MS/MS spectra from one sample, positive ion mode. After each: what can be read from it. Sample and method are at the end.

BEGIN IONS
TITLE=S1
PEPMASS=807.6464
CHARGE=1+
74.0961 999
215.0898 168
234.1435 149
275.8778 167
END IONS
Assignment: The ion is C50H88NaO6+. This ion alone may not settle the call. Some main peaks are unassigned, so the spectrum may be mixed. RT = 23.3 min Collision energy 30.

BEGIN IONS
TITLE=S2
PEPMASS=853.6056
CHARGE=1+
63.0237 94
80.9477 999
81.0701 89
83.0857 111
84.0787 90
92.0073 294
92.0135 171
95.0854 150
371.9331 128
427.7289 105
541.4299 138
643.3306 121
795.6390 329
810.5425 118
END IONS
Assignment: Fragments with one fitting formula: 95.0854 C7H11+, 83.0857 C6H11+, 81.0701 C6H9+. No formula scored well. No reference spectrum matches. RT = 23.5 min Collision energy 30.

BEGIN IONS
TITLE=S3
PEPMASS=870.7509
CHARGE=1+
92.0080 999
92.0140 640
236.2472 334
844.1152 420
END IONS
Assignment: Ion formula probably C55H100NO6+. This scan alone may not settle the call. Some main peaks are unassigned, so the spectrum may be mixed. RT = 23.8 min Collision energy 30.

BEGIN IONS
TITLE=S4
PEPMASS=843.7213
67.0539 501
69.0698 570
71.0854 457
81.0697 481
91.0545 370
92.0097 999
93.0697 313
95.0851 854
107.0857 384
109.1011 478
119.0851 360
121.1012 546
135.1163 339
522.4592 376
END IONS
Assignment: Fragments with one fitting formula: 135.1163 C10H15+, 121.1012 C9H13+, 119.0851 C9H11+, 109.1011 C8H13+, 107.0857 C8H11+, 95.0851 C7H11+, 93.0697 C7H9+, 91.0545 C7H7+, 81.0697 C6H9+, 71.0854 C5H11+, 69.0698 C5H9+, 67.0539 C5H7+. No formula scored well. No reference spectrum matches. RT = 24.1 min Collision energy 30.

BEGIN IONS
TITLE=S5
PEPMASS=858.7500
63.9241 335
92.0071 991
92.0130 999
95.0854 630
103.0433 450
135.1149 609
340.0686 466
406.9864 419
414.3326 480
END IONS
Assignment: Ion formula probably C54H100NO6+. This scan alone may not settle the call. Some main peaks are unassigned, so the spectrum may be mixed. RT = 24.1 min Collision energy 30.

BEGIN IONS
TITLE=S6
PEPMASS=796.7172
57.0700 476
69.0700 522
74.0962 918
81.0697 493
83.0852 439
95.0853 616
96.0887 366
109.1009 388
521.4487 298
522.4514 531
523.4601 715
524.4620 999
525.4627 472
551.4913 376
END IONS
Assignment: Fragments with one fitting formula: 109.1009 C8H13+, 95.0853 C7H11+, 83.0852 C6H11+, 81.0697 C6H9+, 74.0962 C4H12N+, 69.0700 C5H9+, 57.0700 C4H9+. No formula scored well. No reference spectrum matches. RT = 24.1 min Collision energy 30.

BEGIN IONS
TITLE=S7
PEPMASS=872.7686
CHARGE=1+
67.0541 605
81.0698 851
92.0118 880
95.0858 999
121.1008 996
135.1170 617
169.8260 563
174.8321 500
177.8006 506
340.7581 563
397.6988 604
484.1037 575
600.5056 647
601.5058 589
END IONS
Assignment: Ion formula probably C55H102NO6+. RT = 24.2 min Collision energy 30.

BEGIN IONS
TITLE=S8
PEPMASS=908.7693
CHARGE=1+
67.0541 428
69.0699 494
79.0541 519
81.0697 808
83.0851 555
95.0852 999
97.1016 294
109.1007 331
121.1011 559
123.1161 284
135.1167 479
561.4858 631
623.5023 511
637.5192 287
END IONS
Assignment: Ion formula probably C58H102NO6+. RT = 24.3 min Collision energy 30.
Peaks:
  637.5192 = C42H69O4+
  623.5023 = C41H67O4+
  561.4858 = C36H65O4+
  135.1167 = C10H15+
  123.1161 = C9H15+
  121.1011 = C9H13+
  109.1007 = C8H13+
  97.1016 = C7H13+
  95.0852 = C7H11+
  83.0851 = C6H11+
  81.0697 = C6H9+
  79.0541 = C6H7+
  69.0699 = C5H9+
  67.0541 = C5H7+

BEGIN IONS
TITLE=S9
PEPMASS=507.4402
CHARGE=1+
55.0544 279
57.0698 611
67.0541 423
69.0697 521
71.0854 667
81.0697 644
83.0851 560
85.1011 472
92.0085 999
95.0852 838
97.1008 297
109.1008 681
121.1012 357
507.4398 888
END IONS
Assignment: The ion is C32H59O4+. Possibly formed in the source. (p = 0.98). RT = 24.5 min Collision energy 30.
Peaks:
  507.4398 = C32H59O4+ (precursor)
  121.1012 = C9H13+
  109.1008 = C8H13+
  97.1008 = C7H13+
  95.0852 = C7H11+
  85.1011 = C6H13+
  83.0851 = C6H11+
  81.0697 = C6H9+
  71.0854 = C5H11+
  69.0697 = C5H9+
  67.0541 = C5H7+
  57.0698 = C4H9+
  55.0544 = C4H7+

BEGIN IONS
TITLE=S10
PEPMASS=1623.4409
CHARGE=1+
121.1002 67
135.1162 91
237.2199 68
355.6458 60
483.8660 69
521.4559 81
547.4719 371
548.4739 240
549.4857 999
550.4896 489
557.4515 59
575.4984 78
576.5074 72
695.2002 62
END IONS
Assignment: The ion is C102H192NO12+. This ion alone may not settle the call. Some main peaks are unassigned, so the spectrum may be mixed. RT = 24.7 min Collision energy 30.

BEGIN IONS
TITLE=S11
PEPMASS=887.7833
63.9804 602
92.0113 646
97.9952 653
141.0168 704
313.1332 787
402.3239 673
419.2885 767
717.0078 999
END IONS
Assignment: Ion formula probably C55H103N2O6+. This ion alone may not settle the call. RT = 24.7 min Collision energy 30.

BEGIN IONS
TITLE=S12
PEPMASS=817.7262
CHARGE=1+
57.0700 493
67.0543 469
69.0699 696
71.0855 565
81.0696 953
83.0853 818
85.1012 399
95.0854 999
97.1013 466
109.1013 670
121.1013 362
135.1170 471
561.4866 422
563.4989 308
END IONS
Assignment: Ion formula probably C52H97O6+. RT = 25.1 min Collision energy 30.
Peaks:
  561.4866 = C36H65O4+
  135.1170 = C10H15+
  121.1013 = C9H13+
  109.1013 = C8H13+
  97.1013 = C7H13+
  95.0854 = C7H11+
  85.1012 = C6H13+
  83.0853 = C6H11+
  81.0696 = C6H9+
  71.0855 = C5H11+
  69.0699 = C5H9+
  67.0543 = C5H7+
  57.0700 = C4H9+

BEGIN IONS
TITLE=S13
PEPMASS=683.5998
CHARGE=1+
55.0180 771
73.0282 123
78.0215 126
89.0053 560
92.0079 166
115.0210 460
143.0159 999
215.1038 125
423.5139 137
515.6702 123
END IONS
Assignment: Fragments with one fitting formula: 73.0282 C3H5O2+, 55.0180 C3H3O+. Tentative formulas, best first: C42H83O4S+ 0.08. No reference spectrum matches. RT = 25.2 min Collision energy 30.

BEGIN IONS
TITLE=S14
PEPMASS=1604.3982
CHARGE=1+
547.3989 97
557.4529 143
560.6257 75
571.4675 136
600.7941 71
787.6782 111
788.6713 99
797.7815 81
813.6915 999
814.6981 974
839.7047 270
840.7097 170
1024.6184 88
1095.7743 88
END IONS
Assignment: Ion formula probably C100H188NaO12+. This ion alone may not settle the call. Some main peaks are unassigned, so the spectrum may be mixed. RT = 25.2 min Collision energy 30.

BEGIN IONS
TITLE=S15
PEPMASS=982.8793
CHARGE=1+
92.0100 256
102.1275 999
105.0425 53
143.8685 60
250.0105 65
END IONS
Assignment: Ion formula probably C63H116NO6+. Class: Glycerolipids. (p = 0.81). RT = 25.4 min Collision energy 30.

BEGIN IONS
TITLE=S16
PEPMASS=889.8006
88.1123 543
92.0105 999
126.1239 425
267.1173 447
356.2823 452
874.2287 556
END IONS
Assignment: Ion formula probably C56H106NO6+. The selected precursor is its M+1 isotope peak. RT = 25.5 min Collision energy 30.

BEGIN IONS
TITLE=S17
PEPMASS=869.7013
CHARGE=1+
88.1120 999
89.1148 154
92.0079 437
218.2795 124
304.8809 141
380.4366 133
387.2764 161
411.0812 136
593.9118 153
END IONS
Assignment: The ion is C53H98KO6+. This ion alone may not settle the call. Some main peaks are unassigned, so the spectrum may be mixed. RT = 25.5 min Collision energy 30.

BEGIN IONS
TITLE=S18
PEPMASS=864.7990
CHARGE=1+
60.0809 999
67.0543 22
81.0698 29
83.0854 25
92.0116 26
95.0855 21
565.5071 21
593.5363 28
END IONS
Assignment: Ion formula probably C54H106NO6+. (p = 0.85). RT = 25.5 min Collision energy 30.

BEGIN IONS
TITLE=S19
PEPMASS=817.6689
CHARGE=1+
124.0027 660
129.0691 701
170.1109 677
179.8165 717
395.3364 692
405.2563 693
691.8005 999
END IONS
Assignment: The ion is C49H94KO6+. This ion alone may not settle the call. Some main peaks are unassigned, so the spectrum may be mixed. RT = 25.6 min Collision energy 30.

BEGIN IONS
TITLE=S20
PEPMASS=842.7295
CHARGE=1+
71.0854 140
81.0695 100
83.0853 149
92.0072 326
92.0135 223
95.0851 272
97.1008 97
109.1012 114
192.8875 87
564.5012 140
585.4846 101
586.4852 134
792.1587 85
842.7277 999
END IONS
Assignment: The ion is C52H98NaO6+. The selected precursor is its M+1 isotope peak. RT = 25.8 min Collision energy 30.

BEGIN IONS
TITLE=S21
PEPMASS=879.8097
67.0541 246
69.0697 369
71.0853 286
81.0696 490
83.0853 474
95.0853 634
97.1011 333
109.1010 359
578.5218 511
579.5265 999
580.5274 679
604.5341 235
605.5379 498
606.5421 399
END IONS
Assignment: The ion is C54H107N2O6+. This ion alone may not settle the call. (p = 0.96). RT = 26.1 min Collision energy 30.
Peaks:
  606.5421 = C38H72NO4+
  605.5379 = C38H71NO4+•
  580.5274 = C36H70NO4+
  109.1010 = C8H13+
  97.1011 = C7H13+
  95.0853 = C7H11+
  83.0853 = C6H11+
  81.0696 = C6H9+
  71.0853 = C5H11+
  69.0697 = C5H9+
  67.0541 = C5H7+

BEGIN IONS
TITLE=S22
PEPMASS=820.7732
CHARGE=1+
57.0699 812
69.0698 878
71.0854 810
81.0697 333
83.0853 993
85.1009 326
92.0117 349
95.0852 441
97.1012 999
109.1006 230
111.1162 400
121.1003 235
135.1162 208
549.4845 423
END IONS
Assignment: Ion formula probably C52H102NO5+. (p = 0.52). RT = 26.2 min Collision energy 30.
Peaks:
  549.4845 = C35H65O4+
  135.1162 = C10H15+
  121.1003 = C9H13+
  111.1162 = C8H15+
  109.1006 = C8H13+
  97.1012 = C7H13+
  95.0852 = C7H11+
  85.1009 = C6H13+
  83.0853 = C6H11+
  81.0697 = C6H9+
  71.0854 = C5H11+
  69.0698 = C5H9+
  57.0699 = C4H9+

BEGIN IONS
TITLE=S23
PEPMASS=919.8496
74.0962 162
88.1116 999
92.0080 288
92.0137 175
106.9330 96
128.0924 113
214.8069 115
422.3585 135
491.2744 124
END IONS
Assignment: Ion formula probably C58H112NO6+. The selected precursor is its M+1 isotope peak. (p = 0.82). RT = 26.2 min Collision energy 30.

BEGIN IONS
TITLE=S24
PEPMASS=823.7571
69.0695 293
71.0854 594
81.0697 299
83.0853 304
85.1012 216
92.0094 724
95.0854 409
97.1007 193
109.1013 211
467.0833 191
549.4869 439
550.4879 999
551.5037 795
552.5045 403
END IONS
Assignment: The ion is C51H100NO6+. The selected precursor is its M+1 isotope peak. (p = 0.98). RT = 26.2 min Collision energy 30.

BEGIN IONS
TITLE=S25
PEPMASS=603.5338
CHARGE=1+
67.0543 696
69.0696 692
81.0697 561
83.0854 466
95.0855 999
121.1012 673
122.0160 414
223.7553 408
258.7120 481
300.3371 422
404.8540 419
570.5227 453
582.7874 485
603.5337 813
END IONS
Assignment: Likely formula C39H72O5 ([M+H-H2O]+, ion C39H71O4+). (p = 0.88). RT = 26.6 min Collision energy 30.
Peaks:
  603.5337 = C39H71O4+ (precursor)
  121.1012 = C9H13+
  95.0855 = C7H11+
  83.0854 = C6H11+
  81.0697 = C6H9+
  69.0696 = C5H9+
  67.0543 = C5H7+

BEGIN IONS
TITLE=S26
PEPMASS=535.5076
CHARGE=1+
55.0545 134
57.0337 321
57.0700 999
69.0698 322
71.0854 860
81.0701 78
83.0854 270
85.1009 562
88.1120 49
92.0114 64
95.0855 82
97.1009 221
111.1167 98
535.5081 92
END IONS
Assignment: Tentative formulas, best first: C35H67O3+ 0.90. Under C35H67O3+: fragments: 111.1167 C8H15+, 97.1009 C7H13+, 95.0855 C7H11+, 85.1009 C6H13+, 83.0854 C6H11+, 81.0701 C6H9+, 71.0854 C5H11+, 69.0698 C5H9+, 57.0700 C4H9+, 57.0337 C3H5O+, 55.0545 C4H7+. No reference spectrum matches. RT = 26.7 min Collision energy 30.

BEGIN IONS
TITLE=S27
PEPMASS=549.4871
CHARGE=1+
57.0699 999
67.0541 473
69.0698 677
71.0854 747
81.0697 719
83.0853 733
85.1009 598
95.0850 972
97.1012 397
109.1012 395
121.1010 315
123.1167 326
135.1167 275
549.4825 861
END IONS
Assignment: Fragments with one fitting formula: 135.1167 C10H15+, 123.1167 C9H15+, 121.1010 C9H13+, 109.1012 C8H13+, 97.1012 C7H13+, 95.0850 C7H11+, 85.1009 C6H13+, 83.0853 C6H11+, 81.0697 C6H9+, 71.0854 C5H11+, 69.0698 C5H9+, 67.0541 C5H7+, 57.0699 C4H9+. No formula scored well. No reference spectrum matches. RT = 26.7 min Collision energy 30.

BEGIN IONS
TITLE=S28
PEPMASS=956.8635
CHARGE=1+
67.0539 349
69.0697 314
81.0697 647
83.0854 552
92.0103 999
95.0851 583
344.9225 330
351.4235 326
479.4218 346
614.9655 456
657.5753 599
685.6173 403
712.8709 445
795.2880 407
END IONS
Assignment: Ion formula probably C61H114NO6+. RT = 26.9 min Collision energy 30.

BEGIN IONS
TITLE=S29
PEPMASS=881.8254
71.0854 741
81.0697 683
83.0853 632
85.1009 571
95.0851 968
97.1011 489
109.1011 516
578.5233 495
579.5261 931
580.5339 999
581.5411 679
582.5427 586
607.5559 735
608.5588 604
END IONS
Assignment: The ion is C54H109N2O6+. This ion alone may not settle the call. (p = 0.96). RT = 27.0 min Collision energy 30.
Peaks:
  608.5588 = C38H74NO4+
  582.5427 = C36H72NO4+
  109.1011 = C8H13+
  97.1011 = C7H13+
  95.0851 = C7H11+
  85.1009 = C6H13+
  83.0853 = C6H11+
  81.0697 = C6H9+
  71.0854 = C5H11+

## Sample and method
Organism: Mus musculus
Acquired on: Thermo Q Exactive Orbitrap
This injection: genotype: wild type; material: differentiated adipocytes (cultured cells); dose: 100 uM; strain: 3T3-L1; treatment: even-chain fatty acid mix (FA 16:0, FA 16:1(9Z)); time: 96 h
Study: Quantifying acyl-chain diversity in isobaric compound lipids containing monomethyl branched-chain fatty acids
